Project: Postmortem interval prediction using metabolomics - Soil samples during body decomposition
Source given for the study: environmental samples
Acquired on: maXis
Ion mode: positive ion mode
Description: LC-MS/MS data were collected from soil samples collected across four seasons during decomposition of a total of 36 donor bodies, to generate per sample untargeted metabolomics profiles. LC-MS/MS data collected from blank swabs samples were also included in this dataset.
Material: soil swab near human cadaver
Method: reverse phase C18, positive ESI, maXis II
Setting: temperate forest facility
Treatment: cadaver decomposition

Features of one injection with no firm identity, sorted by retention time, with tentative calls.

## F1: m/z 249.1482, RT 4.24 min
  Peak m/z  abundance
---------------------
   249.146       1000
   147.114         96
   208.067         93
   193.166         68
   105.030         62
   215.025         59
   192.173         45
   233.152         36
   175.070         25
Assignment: Ion formula probably C13H22NaO3+. Another ion of the same compound would help confirm this.

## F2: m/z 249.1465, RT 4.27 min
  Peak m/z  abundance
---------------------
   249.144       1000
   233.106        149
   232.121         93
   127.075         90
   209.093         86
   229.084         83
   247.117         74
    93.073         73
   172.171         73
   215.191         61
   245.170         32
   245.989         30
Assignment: Ion formula probably C13H22NaO3+. Another ion of the same compound would help confirm this.

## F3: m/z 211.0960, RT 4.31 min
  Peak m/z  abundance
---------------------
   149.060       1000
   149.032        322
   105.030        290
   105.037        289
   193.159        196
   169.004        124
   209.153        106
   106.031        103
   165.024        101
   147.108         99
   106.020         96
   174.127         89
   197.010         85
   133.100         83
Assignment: Ion C11H15O4+, likely [M+H]+ of C11H14O4; structure open.

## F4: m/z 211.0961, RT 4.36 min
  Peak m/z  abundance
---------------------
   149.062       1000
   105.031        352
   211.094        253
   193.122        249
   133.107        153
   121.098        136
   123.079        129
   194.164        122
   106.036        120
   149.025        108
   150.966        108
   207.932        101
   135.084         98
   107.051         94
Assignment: Ion formula probably C11H15O4+. A better scan would help confirm this. Some main peaks are unassigned, so the spectrum may be mixed.

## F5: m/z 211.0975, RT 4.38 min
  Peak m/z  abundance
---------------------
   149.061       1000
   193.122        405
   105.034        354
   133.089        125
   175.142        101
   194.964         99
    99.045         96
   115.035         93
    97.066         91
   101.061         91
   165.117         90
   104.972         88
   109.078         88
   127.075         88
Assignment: Ion formula probably C11H15O4+. Confidence 0.58.
Structure candidates for C11H14O4 [M+H]+, most likely first: 2-(2-Hydroxyethoxy)ethyl benzoate, O=C(OCCOCCO)c1ccccc1 (0.44); not listed (0.56)
Fragment ions: m/z 149.061 C9H9O2+ loss of C2H6O2; m/z 127.075 C7H11O2+ loss of C4H4O2; m/z 105.034 C7H5O+; m/z 101.061 C5H9O2+; m/z 99.045 C5H7O2+; m/z 97.066 C6H9O+

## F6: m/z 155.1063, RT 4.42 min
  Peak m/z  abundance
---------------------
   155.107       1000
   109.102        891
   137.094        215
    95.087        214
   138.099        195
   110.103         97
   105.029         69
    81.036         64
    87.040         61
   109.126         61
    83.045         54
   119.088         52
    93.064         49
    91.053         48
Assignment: Ion C9H15O2+, likely [M+H]+ of C9H14O2; structure open. A better scan would help confirm this. Confidence 0.91.
Structure candidates for C9H14O2 [M+H]+, most likely first: 4-methyl-2-propan-2-yl-2,3-dihydropyran-6-one, CC1=CC(=O)OC(C(C)C)C1 (0.34); 2-nonen-4-olide, CCCCCC1C=CC(=O)O1 (0.14); 2-butan-2-yl-2,3-dihydropyran-6-one, CCC(C)C1CC=CC(=O)O1 (0.03); 2-butyl-3-methyl-2H-furan-5-one, CCCCC1OC(=O)C=C1C (0.03); 2-(3-methylcyclohexen-1-yl)acetic acid, CC1C=C(CC(=O)O)CCC1 (0.03); not listed (0.43)
Fragment ions: m/z 155.107 C9H15O2+ (precursor); m/z 137.094 C9H13O+ loss of H2O; m/z 109.102 C8H13+ loss of CH2O2; m/z 95.087 C7H11+ loss of C2H4O2; m/z 91.053 C7H7+ loss of C2H8O2

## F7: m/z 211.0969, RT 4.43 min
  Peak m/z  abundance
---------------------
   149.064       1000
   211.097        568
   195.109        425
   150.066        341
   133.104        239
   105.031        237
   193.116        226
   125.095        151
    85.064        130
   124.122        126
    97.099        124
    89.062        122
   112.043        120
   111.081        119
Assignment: Ion formula probably C11H15O4+.

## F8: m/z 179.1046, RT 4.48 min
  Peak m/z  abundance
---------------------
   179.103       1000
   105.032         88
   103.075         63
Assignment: Ion C9H16NaO2+, likely [M+Na]+ of C9H16O2; structure open. Another ion of the same compound would help confirm this. Confidence 0.74.
Fragment ions: m/z 179.103 C9H16NaO2+ (precursor); m/z 105.032 C5H6NaO+ loss of C4H10O; m/z 103.075 C5H11O2+ loss of C4H5Na

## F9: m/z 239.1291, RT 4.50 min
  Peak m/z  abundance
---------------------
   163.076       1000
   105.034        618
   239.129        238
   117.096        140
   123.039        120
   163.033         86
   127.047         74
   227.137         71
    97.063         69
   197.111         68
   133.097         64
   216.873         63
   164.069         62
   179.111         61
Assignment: Ion C13H19O4+, likely [M+H]+ of C13H18O4; structure open. Class: Benzene and substituted derivatives. A better scan would help confirm this. Confidence 0.93.
Structure candidates for C13H18O4 [M+H]+, most likely first: 1-(2-hydroxypropoxy)propan-2-yl benzoate, CC(O)COCC(C)OC(=O)c1ccccc1 (0.30); 3-(3-hydroxypropoxy)propyl benzoate, O=C(OCCCOCCCO)c1ccccc1 (0.11); 2-(2-hydroxypropoxy)propyl benzoate, CC(O)COC(C)COC(=O)c1ccccc1 (0.05); 1-(1-hydroxypropan-2-yloxy)propan-2-yl benzoate, CC(CO)OCC(C)OC(=O)c1ccccc1 (0.05); 2-(1-hydroxypropan-2-yloxy)propyl benzoate, CC(CO)OC(C)COC(=O)c1ccccc1 (0.03); not listed (0.46)
Fragment ions: m/z 239.129 C13H19O4+ (precursor); m/z 163.076 C10H11O2+ loss of C3H8O2; m/z 105.034 C7H5O+

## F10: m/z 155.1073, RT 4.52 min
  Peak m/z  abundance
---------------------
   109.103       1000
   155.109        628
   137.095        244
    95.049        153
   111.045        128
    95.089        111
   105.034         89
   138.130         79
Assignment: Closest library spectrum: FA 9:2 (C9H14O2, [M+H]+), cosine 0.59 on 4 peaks; too weak to name it. Formula candidates: C9H15O2+ (score 0.85, explains 67%). If right, neutral C9H14O2, [M+H]+. Under C9H15O2+: fragments: 137.095 C9H13O+, 111.045 C6H7O2+, 109.103 C8H13+, 95.049 C6H7O+. Precursor loses CH2O2 to 109.103.

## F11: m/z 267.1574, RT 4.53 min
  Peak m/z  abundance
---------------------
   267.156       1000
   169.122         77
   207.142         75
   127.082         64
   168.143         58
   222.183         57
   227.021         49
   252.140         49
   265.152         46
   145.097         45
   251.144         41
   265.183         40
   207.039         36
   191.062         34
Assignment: Ion formula probably C15H23O4+. A better scan would help confirm this.

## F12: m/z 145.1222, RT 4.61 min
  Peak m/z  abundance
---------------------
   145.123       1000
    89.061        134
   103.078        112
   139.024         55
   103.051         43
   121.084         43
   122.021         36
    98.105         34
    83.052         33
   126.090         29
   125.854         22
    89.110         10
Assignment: Ion C8H17O2+, likely [M+H]+ of C8H16O2; structure open.

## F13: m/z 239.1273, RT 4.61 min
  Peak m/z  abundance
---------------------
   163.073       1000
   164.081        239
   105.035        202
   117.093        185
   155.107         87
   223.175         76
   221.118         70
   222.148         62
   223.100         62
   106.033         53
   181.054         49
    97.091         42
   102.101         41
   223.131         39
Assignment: The ion is C13H19O4+. A better scan would help confirm this. Some main peaks are unassigned, so the spectrum may be mixed.

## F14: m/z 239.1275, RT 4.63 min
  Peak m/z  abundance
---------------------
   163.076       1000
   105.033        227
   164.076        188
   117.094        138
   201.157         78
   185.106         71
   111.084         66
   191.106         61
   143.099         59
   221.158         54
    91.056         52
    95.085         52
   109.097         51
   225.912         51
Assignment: Ion C13H19O4+, likely [M+H]+ of C13H18O4; structure open. Class: Benzene and substituted derivatives. A better scan would help confirm this. Confidence 0.93.
Structure candidates for C13H18O4 [M+H]+, most likely first: 1-(2-hydroxypropoxy)propan-2-yl benzoate, CC(O)COCC(C)OC(=O)c1ccccc1 (0.17); 1-(1-hydroxypropan-2-yloxy)propan-2-yl benzoate, CC(CO)OCC(C)OC(=O)c1ccccc1 (0.08); 2-(2-hydroxypropoxy)propyl benzoate, CC(O)COC(C)COC(=O)c1ccccc1 (0.08); 3-(3-hydroxypropoxy)propyl benzoate, O=C(OCCCOCCCO)c1ccccc1 (0.05); 2-(1-hydroxypropan-2-yloxy)propyl benzoate, CC(CO)OC(C)COC(=O)c1ccccc1 (0.04); not listed (0.58)
Fragment ions: m/z 191.106 C12H15O2+ loss of CH4O2; m/z 163.076 C10H11O2+ loss of C3H8O2; m/z 105.033 C7H5O+; m/z 95.085 C7H11+; m/z 91.056 C7H7+

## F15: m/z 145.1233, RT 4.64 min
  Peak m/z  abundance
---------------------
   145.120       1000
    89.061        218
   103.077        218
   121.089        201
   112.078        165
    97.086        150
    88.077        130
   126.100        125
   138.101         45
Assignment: Precursor loses C3H6 to 103.077, C4H8 to 89.061. Small ions: 103.077 C5H11O2+, 89.061 C4H9O2+, 88.077 C4H10NO+. Possible markers: 89.061 (polyethylene glycol unit).

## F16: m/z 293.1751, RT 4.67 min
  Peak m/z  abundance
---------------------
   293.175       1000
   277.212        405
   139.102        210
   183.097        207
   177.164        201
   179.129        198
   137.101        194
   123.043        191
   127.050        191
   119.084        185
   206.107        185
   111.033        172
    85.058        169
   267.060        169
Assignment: Not annotated.

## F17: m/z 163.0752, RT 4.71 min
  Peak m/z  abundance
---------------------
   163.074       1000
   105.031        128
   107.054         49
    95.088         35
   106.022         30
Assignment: Ion formula probably C10H11O2+.

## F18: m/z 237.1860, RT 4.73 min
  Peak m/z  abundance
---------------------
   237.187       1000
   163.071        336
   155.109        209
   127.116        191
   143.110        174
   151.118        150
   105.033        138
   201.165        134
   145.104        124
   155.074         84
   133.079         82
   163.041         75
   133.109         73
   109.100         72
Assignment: Ion formula probably C15H25O2+. The call may need more than this one scan.

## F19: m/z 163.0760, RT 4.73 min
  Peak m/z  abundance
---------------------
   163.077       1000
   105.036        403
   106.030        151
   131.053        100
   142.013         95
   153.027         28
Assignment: The ion is C10H11O2+. A better scan would help confirm this.

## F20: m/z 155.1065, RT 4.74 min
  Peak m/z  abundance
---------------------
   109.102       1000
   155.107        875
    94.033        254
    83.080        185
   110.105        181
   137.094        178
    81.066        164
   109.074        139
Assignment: Ion C9H15O2+, likely [M+H]+ of C9H14O2; structure open.

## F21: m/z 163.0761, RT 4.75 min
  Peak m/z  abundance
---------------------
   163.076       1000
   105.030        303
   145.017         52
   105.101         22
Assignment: Ion formula probably C10H11O2+. A better scan would help confirm this.

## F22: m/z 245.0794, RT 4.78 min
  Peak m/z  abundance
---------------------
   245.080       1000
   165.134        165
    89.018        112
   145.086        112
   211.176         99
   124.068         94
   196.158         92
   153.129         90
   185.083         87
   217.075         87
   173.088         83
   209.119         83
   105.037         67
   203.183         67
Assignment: Ion formula probably C12H14NaO4+. Another ion of the same compound would help confirm this.

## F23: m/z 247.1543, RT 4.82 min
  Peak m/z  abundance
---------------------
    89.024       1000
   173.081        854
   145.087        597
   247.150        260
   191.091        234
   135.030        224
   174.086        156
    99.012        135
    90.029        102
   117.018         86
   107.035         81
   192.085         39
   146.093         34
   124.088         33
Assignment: [M+H]+ of C12H22O5, probably dibutyl (s)-malate, CCCCOC(=O)CC(O)C(=O)OCCCC. Confidence 0.73.
Structure candidates for C12H22O5 [M+H]+, most likely first: dibutyl (s)-malate, CCCCOC(=O)CC(O)C(=O)OCCCC (0.73); not listed (0.27)
Fragment ions: m/z 191.091 C8H15O5+ loss of C4H8; m/z 173.081 C8H13O4+ loss of C4H10O; m/z 145.087 C7H13O3+; m/z 135.030 C4H7O5+; m/z 117.018 C4H5O4+; m/z 107.035 C3H7O4+; m/z 89.024 C3H5O3+

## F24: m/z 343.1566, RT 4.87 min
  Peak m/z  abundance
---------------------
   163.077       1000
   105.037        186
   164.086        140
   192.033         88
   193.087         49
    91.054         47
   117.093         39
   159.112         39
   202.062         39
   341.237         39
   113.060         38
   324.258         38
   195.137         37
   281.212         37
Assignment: Tentatively Di(propylene glycol) dibenzoate, CC(COCC(C)OC(=O)c1ccccc1)OC(=O)c1ccccc1 (C20H22O5, [M+H]+). A better scan would help confirm this. Confidence 0.59.
Structure candidates for C20H22O5 [M+H]+, most likely first: Di(propylene glycol) dibenzoate, CC(COCC(C)OC(=O)c1ccccc1)OC(=O)c1ccccc1 (0.59); 2-(2-benzoyloxypropoxy)propyl benzoate, CC(COC(=O)c1ccccc1)OCC(C)OC(=O)c1ccccc1 (0.05); 3-(2-benzoyloxypropoxy)propyl benzoate, CC(COCCCOC(=O)c1ccccc1)OC(=O)c1ccccc1 (0.03); not listed (0.33)
Fragment ions: m/z 193.087 C11H13O3+; m/z 163.077 C10H11O2+; m/z 91.054 C7H7+

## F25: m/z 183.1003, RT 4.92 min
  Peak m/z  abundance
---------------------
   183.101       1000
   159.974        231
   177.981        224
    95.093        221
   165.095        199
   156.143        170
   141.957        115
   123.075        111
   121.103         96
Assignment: Ion formula probably C10H15O3+. A better scan would help confirm this.

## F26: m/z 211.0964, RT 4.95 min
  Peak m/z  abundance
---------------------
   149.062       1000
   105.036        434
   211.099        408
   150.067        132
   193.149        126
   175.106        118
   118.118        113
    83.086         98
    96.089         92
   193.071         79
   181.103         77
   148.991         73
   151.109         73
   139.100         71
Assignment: The ion is C11H15O4+. A better scan would help confirm this. Some main peaks are unassigned, so the spectrum may be mixed.

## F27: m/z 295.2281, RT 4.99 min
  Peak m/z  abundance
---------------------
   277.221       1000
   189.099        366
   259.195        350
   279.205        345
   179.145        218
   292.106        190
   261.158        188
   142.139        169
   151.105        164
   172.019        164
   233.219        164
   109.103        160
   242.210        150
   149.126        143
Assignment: Ion formula probably C18H31O3+. A better scan would help confirm this. Some main peaks are unassigned, so the spectrum may be mixed.

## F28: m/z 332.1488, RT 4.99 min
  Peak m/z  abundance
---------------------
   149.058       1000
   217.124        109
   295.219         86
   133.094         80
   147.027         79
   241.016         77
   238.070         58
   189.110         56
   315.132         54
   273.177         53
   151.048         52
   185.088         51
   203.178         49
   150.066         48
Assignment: Ion formula probably C18H22NO5+. Confidence 0.63.
Fragment ions: m/z 238.070 C11H12NO5+ loss of C7H10; m/z 217.124 C14H17O2+; m/z 189.110 C9H17O4+; m/z 149.058 C9H9O2+

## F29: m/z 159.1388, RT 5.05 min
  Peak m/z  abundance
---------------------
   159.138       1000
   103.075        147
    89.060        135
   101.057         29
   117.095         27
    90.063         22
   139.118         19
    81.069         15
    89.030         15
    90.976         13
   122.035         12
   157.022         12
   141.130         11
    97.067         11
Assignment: Ion C9H19O2+, likely [M+H]+ of C9H18O2; structure open. A better scan would help confirm this. Confidence 0.93.
Structure candidates for C9H18O2 [M+H]+, most likely first: 7-methyloctanoic acid, CC(C)CCCCCC(=O)O (0.09); Perlargonic acid, CCCCCCCCC(=O)O (0.06); 4-Methyl-octanoic Acid, CCCCC(C)CCC(=O)O (0.05); 2-methyloctanoic acid, CCCCCCC(C)C(=O)O (0.04); 6-methyloctanoic acid, CCC(C)CCCCC(=O)O (0.03); not listed (0.73)
Fragment ions: m/z 159.138 C9H19O2+ (precursor); m/z 103.075 C5H11O2+ loss of C4H8; m/z 97.067 C6H9O+ loss of C3H10O; m/z 81.069 C6H9+ loss of C3H10O2
